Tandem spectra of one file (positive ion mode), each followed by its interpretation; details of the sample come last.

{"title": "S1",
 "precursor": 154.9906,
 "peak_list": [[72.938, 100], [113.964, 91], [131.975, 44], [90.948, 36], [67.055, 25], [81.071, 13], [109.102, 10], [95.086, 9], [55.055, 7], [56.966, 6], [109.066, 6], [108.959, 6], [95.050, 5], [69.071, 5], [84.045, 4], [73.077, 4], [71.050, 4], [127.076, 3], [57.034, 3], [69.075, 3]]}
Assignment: Probably not a sample metabolite as such: iron adduct ion, FeC4H7N2O+. Confidence 0.95. Retention time: 82 s.

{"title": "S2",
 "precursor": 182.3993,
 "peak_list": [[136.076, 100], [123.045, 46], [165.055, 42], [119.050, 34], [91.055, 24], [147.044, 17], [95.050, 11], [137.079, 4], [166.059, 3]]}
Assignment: No annotation. Retention time: 87 s.

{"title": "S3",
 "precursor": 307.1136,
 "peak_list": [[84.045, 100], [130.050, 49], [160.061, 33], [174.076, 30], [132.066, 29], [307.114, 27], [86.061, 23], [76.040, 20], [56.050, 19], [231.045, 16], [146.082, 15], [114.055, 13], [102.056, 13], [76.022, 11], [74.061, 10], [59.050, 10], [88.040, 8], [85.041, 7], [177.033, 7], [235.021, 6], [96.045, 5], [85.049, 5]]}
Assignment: C11H19N2O8+; most likely C11H18N2O8 as [M+H]+. No structure assigned. Confidence 0.71. Retention time: 91 s.
Peaks: 307.114 precursor | 235.021 C6H7N2O8+ (loss of C5H12) | 174.076 C7H12NO4+ | 160.061 C6H10NO4+ | 146.082 C6H12NO3+ | 132.066 C5H10NO3+ | 130.050 C5H8NO3+ | 114.055 C5H8NO2+ | 102.056 C4H8NO2+ | 96.045 C5H6NO+ | 88.040 C3H6NO2+ | 86.061 C4H8NO+ | 85.041 C3H5N2O+ | 84.045 C4H6NO+ | 76.040 C2H6NO2+ | 74.061 C3H8NO+ | 59.050 C3H7O+ | 56.050 C3H6N+
Structure candidates for C11H18N2O8 [M+H]+, most likely first: CC(CN(CC(=O)O)CC(=O)O)N(CC(=O)O)CC(=O)O, p=20% | CC(C(=O)O)N(CCN(CC(=O)O)CC(=O)O)CC(=O)O, p=4% | not listed, p=76%

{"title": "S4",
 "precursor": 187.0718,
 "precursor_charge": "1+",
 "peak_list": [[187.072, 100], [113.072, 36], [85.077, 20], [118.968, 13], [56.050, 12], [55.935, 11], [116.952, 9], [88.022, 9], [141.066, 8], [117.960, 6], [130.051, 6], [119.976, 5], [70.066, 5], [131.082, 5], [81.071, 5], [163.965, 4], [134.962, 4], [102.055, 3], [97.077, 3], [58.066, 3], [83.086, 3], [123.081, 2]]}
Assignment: Ion formula probably C7H11N2O4+. Confidence 0.54. Retention time: 83 s.
Peaks: 187.072 precursor | 131.082 C5H11N2O2+ (loss of C2O2) | 130.051 C5H8NO3+ (loss of C2H3NO) | 113.072 C5H9N2O+ (loss of C2H2O3) | 102.055 C4H8NO2+ (loss of C3H3NO2) | 97.077 C5H9N2+ (loss of C2H2O4) | 85.077 C4H9N2+ | 83.086 C6H11+ | 81.071 C6H9+ | 70.066 C4H8N+ | 58.066 C3H8N+ | 56.050 C3H6N+
Structure candidates for C7H10N2O4 [M+H]+, most likely first: 2-(4-methyl-2,3-dioxopiperazin-1-yl)acetic acid, CN1CCN(CC(=O)O)C(=O)C1=O, p=11% | not listed, p=89%

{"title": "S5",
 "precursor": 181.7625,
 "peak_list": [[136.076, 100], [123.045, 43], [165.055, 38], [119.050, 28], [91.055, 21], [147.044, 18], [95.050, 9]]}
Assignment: Unassigned. Retention time: 87 s.

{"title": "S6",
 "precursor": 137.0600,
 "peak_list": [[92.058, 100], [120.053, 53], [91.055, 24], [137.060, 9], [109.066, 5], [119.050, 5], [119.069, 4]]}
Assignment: C8H9O2+; most likely C8H8O2 as [M+H]+. No structure assigned. Much of the strong signal is not assigned to this ion. Retention time: 86 s.

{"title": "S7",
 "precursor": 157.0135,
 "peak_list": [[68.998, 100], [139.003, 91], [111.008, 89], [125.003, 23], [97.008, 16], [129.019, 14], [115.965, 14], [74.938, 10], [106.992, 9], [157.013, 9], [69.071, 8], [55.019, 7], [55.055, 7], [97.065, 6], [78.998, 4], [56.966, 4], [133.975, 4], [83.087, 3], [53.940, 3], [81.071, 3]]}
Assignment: C6H5O5+; most likely C6H4O5 as [M+H]+. No structure assigned. Confidence 0.84. Retention time: 89 s.
Peaks: 157.013 precursor | 129.019 C5H5O4+ (loss of CO) | 111.008 C5H3O3+ (loss of CH2O2) | 68.998 C3HO2+ (loss of C3H4O3) | 55.019 C3H3O+
Structure candidates for C6H4O5 [M+H]+, most likely first: 2-hydroxy-6-oxopyran-4-carboxylic acid, O=C(O)c1cc(O)oc(=O)c1, p=11% | 2,5-Furandicarboxylic acid, O=C(O)c1ccc(C(=O)O)o1, p=8% | 4-hydroxy-6-oxopyran-3-carboxylic acid, O=C(O)c1coc(=O)cc1O, p=6% | 4-hydroxy-6-oxopyran-2-carboxylic acid, O=C(O)c1cc(O)cc(=O)o1, p=5% | not listed, p=70%

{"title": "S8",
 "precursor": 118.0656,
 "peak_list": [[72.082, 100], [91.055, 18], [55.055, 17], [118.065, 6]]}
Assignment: Ion formula C8H8N+; adduct and structure open. Much of the strong signal is not assigned to this ion. Retention time: 86 s.

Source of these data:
Organism or sample type: Mus musculus domesticus
Acquired on: Q Exactive
Run details: material: serum
Study: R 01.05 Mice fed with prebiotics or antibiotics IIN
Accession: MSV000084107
